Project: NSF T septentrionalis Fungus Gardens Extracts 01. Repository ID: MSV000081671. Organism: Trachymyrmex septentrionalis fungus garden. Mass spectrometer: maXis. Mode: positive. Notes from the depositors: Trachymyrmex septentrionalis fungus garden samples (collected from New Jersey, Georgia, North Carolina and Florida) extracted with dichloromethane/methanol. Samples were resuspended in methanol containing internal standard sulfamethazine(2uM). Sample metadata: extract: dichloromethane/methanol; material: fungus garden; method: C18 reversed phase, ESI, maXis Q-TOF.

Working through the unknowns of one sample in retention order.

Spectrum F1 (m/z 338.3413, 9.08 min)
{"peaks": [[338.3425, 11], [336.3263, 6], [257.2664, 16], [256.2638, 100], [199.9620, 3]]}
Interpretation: Tentatively N-cyclohexylhexadecanamide, CCCCCCCCCCCCCCCC(=O)NC1CCCCC1 or a related isomer (C22H43NO, [M+H]+). This scan alone may not settle the call.
Chance of each structure for C22H43NO [M+H]+: N-cyclohexylhexadecanamide, CCCCCCCCCCCCCCCC(=O)NC1CCCCC1 0.67; not listed 0.33
Assigned peaks: m/z 256.2638 C16H34NO+; m/z 338.3425 C22H44NO+ precursor

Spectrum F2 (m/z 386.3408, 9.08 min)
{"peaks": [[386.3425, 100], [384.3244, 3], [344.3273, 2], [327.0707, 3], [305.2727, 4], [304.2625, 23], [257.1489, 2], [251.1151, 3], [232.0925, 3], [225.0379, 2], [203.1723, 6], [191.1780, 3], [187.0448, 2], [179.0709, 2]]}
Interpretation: Tentative composition C26H44NO+. This scan alone may not settle the call.

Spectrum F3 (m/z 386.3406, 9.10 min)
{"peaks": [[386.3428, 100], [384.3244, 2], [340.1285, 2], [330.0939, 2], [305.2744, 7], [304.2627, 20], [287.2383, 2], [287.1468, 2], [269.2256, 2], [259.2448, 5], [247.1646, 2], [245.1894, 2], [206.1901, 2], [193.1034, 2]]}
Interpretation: Tentative composition C26H44NO+.
Chance of each structure for C26H43NO [M+H]+: CC1CCC2C(CCC3C2CCC2(C)C(C(=O)NC4CCCCC4)CCC32)C1 0.13; CC1CCC2C(CCC3C2CCC2(C)C(C(=O)N4CCCCCC4)CCC32)C1 0.06; C=C1CCC2C(CC)(CCC3C(C)(C(=O)NC4CCCCC4)CCCC23C)C1 0.04; not listed 0.77
Assigned peaks: m/z 206.1901 C14H24N+; m/z 245.1894 C17H25O+; m/z 269.2256 C20H29+; m/z 304.2627 C20H34NO+; m/z 386.3428 C26H44NO+ precursor
